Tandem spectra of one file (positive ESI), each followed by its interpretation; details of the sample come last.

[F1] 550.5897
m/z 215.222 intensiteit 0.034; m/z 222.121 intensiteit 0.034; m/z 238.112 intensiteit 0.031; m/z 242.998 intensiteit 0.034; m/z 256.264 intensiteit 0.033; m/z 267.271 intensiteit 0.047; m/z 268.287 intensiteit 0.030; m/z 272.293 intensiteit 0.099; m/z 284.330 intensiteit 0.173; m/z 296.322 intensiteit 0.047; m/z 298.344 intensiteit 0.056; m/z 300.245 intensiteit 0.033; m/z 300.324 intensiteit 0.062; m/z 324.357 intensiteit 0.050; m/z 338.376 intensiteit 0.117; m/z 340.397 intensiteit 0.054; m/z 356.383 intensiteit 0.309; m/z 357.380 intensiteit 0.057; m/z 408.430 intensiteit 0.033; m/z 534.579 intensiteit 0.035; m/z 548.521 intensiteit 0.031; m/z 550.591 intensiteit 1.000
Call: Tentative composition C37H76NO+. This scan alone may not settle the call. RT 11.3 min.

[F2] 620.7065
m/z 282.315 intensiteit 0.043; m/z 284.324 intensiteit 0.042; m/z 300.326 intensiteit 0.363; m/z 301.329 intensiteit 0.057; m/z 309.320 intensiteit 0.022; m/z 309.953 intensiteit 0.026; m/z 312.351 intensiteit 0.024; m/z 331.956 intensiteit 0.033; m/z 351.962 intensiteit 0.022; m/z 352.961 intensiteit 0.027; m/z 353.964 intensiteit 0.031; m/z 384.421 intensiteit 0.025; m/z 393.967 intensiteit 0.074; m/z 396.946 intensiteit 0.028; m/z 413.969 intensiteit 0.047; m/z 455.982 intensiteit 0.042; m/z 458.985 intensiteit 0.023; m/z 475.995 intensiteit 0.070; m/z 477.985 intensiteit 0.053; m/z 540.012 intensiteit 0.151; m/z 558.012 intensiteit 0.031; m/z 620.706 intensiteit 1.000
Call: Reads as inorganic or metal-containing ion. This scan alone may not settle the call. RT 11.3 min.

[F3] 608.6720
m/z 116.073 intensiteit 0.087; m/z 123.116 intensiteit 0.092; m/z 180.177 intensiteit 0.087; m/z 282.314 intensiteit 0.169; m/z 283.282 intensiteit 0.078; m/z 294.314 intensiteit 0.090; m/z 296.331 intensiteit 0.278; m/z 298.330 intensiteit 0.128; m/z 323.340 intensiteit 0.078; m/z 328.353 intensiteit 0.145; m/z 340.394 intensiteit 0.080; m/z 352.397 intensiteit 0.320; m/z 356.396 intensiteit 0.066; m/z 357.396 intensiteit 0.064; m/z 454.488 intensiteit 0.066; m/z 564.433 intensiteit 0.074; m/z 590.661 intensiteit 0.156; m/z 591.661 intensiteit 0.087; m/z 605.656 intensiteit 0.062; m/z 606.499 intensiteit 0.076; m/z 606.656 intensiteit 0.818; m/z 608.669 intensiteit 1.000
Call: Tentative composition C41H86NO+. This scan alone may not settle the call. RT 11.1 min.

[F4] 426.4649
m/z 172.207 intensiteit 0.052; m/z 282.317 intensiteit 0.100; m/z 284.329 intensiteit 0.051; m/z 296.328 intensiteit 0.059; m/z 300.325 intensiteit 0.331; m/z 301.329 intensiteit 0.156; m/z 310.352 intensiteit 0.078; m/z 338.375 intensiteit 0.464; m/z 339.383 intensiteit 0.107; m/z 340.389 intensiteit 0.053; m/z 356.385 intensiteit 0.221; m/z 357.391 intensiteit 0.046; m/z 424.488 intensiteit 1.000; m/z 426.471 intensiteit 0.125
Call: Tentative composition C28H60NO+. This scan alone may not settle the call. RT 11.5 min.

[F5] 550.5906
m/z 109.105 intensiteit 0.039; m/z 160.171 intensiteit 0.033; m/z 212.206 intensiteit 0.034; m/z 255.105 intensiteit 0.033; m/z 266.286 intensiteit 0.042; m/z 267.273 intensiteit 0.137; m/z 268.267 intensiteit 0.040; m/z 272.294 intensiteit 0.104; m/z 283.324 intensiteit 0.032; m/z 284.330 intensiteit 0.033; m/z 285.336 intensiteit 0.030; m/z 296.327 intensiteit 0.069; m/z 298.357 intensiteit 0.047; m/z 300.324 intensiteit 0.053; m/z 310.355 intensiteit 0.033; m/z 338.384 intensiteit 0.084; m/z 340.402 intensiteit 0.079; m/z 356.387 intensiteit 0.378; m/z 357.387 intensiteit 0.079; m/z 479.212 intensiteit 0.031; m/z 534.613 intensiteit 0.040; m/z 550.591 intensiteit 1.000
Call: Tentative composition C37H76NO+. This scan alone may not settle the call. RT 11.3 min.

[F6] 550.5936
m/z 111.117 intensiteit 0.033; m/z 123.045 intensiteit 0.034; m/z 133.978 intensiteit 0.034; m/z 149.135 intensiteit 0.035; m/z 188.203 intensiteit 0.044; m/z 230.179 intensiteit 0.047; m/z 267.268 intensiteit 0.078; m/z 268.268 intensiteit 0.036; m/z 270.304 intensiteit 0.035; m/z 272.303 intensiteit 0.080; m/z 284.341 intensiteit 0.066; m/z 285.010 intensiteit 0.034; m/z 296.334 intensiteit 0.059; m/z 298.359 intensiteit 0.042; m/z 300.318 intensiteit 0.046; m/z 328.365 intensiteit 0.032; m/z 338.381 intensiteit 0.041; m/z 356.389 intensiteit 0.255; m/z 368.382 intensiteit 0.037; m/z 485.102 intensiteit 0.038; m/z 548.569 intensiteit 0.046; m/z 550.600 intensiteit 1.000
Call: Low-mass fragments fit 123.045 C7H7O2+, 111.117 C8H15+. RT 11.2 min.

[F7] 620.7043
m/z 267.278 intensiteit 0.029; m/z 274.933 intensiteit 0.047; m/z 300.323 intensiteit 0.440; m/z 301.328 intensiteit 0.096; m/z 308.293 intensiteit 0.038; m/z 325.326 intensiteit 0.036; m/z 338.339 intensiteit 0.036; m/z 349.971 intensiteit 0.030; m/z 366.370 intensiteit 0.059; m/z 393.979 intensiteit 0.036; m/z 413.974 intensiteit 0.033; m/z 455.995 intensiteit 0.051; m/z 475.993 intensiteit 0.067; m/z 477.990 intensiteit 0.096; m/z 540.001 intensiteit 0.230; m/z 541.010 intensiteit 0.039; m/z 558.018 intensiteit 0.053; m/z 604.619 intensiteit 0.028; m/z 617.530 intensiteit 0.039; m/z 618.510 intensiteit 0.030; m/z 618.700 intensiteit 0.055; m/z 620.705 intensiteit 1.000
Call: Reads as inorganic or metal-containing ion. This scan alone may not settle the call. RT 11.2 min.

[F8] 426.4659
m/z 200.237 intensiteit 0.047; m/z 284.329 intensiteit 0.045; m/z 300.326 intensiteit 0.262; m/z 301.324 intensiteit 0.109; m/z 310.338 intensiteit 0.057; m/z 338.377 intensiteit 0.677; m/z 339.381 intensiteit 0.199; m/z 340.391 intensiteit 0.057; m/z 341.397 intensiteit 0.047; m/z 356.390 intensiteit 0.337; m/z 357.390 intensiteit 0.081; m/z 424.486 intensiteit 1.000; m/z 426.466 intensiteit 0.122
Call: Tentative composition C28H60NO+. This scan alone may not settle the call. RT 11.5 min.

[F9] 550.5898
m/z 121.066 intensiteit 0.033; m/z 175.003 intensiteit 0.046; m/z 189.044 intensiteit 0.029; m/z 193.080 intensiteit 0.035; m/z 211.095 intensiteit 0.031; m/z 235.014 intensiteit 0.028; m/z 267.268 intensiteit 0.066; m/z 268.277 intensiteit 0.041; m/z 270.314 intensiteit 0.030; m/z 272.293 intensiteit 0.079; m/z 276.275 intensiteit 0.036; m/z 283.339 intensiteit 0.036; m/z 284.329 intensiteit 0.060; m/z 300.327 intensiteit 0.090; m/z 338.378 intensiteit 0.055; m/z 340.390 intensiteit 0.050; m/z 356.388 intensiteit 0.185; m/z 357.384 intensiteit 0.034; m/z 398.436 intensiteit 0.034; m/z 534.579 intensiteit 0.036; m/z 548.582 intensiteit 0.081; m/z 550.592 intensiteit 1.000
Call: Tentative composition C37H76NO+. This scan alone may not settle the call. RT 11.1 min.

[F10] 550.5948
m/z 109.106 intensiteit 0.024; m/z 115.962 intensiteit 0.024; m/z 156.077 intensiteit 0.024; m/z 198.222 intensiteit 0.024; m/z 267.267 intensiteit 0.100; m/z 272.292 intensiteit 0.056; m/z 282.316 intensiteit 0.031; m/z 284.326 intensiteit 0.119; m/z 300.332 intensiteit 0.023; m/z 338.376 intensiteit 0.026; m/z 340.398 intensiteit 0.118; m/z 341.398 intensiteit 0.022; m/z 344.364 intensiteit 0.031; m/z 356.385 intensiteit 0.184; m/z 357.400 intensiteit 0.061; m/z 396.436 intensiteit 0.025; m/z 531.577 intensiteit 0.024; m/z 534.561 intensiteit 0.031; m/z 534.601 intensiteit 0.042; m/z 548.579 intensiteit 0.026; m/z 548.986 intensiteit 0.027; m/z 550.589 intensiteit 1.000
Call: Tentative composition C37H76NO+. This scan alone may not settle the call. RT 11.5 min.

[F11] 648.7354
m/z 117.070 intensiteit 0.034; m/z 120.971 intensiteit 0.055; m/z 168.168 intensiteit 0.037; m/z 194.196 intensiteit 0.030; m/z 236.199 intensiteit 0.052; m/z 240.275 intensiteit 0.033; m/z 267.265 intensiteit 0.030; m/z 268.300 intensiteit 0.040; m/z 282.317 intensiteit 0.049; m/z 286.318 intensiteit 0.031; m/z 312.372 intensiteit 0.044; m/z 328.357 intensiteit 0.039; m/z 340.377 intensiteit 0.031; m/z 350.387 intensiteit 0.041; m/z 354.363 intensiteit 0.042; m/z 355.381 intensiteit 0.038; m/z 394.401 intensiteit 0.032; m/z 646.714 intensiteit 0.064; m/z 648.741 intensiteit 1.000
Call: Tentative composition C45H94N+. This scan alone may not settle the call. RT 11.4 min.

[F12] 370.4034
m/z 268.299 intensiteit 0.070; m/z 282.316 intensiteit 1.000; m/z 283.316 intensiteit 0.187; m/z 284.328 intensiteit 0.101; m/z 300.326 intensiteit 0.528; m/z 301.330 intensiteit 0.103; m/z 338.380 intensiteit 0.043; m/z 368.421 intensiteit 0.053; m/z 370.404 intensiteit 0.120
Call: Tentative composition C24H52NO+. This scan alone may not settle the call. RT 11.4 min.
Annotated peaks: 370.404 precursor | 300.326 C19H42NO+ loss of C5H10 | 282.316 C19H40N+ loss of C5H12O | 268.299 C18H38N+

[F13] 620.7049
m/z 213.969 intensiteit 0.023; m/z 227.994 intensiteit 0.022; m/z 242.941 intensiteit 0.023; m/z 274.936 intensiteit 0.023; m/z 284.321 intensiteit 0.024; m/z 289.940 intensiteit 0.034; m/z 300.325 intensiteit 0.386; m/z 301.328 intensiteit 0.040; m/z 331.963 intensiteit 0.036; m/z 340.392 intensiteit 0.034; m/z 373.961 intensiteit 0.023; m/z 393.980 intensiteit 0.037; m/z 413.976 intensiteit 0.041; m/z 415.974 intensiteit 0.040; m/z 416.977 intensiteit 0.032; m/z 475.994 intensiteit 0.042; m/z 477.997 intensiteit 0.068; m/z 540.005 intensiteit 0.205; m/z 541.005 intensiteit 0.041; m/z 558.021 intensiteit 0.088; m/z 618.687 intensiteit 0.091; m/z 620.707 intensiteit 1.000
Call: Reads as inorganic or metal-containing ion. This scan alone may not settle the call. RT 11.3 min.

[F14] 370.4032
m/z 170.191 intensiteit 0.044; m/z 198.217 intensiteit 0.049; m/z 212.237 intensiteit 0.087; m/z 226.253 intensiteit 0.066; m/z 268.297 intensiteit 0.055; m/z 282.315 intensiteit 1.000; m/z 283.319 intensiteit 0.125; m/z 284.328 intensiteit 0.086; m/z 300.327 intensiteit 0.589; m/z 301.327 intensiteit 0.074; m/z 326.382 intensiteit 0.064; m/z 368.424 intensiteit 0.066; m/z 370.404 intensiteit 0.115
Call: Tentative composition C24H52NO+. This scan alone may not settle the call. RT 11.3 min.
Annotated peaks: 370.404 precursor | 300.327 C19H42NO+ loss of C5H10 | 282.315 C19H40N+ loss of C5H12O | 226.253 C15H32N+ | 212.237 C14H30N+ | 170.191 C11H24N+

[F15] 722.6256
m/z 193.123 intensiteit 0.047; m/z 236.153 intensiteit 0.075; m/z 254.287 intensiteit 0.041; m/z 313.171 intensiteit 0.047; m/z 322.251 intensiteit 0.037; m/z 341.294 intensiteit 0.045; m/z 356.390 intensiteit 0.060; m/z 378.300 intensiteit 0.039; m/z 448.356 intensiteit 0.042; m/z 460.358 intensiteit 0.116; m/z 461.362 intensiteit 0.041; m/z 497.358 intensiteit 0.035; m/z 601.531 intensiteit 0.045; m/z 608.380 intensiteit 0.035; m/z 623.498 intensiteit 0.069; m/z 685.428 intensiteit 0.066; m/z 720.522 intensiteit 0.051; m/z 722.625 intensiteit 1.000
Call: Composition C42H85NNaO6+; not identified further. Another ion of the same compound would help confirm this. RT 11.5 min.

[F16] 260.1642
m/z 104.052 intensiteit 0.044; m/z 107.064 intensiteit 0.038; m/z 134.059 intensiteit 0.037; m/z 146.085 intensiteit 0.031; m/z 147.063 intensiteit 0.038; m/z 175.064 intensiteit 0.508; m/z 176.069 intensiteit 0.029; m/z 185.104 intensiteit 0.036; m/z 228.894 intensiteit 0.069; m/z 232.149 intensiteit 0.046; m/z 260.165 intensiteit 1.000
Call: Composition C16H22NO2+; not identified further. RT 11.2 min.

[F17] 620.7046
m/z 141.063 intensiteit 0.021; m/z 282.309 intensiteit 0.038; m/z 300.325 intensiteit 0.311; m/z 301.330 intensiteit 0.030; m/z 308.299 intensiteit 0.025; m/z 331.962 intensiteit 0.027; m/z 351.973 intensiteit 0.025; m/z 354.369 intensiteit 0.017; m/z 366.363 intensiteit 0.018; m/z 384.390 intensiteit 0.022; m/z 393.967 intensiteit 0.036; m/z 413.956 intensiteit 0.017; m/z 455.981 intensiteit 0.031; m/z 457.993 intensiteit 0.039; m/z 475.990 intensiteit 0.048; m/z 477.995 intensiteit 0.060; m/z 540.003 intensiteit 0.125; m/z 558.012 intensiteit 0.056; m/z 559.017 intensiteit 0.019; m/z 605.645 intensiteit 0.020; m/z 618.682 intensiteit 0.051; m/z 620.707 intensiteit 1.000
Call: Reads as inorganic or metal-containing ion. This scan alone may not settle the call. RT 11.2 min.

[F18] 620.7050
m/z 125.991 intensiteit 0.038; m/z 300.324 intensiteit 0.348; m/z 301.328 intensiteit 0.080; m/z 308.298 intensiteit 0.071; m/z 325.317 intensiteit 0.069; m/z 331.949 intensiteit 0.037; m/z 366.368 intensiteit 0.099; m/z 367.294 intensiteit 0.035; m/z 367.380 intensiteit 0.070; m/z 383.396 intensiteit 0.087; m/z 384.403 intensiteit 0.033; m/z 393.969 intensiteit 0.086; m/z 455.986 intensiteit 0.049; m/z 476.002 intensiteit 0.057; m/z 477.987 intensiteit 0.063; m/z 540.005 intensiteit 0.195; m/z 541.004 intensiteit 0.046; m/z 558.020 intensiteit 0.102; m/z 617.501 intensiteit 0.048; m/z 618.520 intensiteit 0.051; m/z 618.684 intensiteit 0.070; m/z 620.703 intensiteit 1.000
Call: Reads as inorganic or metal-containing ion. This scan alone may not settle the call. RT 11.2 min.

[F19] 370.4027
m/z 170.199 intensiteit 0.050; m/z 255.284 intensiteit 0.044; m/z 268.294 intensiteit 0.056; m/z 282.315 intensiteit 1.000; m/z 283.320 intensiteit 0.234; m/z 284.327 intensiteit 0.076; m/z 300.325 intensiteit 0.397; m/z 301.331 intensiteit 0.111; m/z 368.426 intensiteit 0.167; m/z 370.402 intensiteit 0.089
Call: Tentative composition C24H52NO+. This scan alone may not settle the call. RT 11.3 min.
Annotated peaks: 370.402 precursor | 300.325 C19H42NO+ loss of C5H10 | 282.315 C19H40N+ loss of C5H12O

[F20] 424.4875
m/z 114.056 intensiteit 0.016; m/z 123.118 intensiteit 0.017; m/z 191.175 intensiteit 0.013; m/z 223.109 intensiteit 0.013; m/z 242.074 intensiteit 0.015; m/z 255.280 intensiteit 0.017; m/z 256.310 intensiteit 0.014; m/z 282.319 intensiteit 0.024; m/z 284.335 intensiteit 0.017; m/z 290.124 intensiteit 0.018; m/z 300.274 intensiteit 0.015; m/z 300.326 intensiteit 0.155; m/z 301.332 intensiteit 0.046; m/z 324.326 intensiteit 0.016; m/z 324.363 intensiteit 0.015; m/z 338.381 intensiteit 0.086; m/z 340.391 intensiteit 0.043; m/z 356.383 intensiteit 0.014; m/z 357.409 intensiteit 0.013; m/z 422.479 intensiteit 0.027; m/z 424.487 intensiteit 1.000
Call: Composition C29H62N+; not identified further. This scan alone may not settle the call. RT 11.4 min.

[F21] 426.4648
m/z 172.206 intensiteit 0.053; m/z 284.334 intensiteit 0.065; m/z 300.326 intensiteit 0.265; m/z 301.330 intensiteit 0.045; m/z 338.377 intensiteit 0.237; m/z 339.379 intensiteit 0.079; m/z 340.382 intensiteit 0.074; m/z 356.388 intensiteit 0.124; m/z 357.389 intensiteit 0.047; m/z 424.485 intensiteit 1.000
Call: Tentative composition C28H60NO+. This scan alone may not settle the call. Some main peaks are unassigned, so the spectrum may be mixed. RT 11.5 min.

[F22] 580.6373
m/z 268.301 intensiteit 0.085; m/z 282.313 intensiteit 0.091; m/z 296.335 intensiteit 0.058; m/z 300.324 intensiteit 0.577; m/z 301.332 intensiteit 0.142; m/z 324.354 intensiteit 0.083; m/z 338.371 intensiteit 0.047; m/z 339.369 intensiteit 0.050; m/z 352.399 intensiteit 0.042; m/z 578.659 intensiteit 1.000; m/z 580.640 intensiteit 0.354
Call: Tentative composition C39H82NO+. This scan alone may not settle the call. RT 11.1 min.

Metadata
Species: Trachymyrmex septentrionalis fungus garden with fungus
MS platform: maXis
Extract: dichloromethane-methanol 2:1
Material: fungus garden
Strain: JKS1884
Method: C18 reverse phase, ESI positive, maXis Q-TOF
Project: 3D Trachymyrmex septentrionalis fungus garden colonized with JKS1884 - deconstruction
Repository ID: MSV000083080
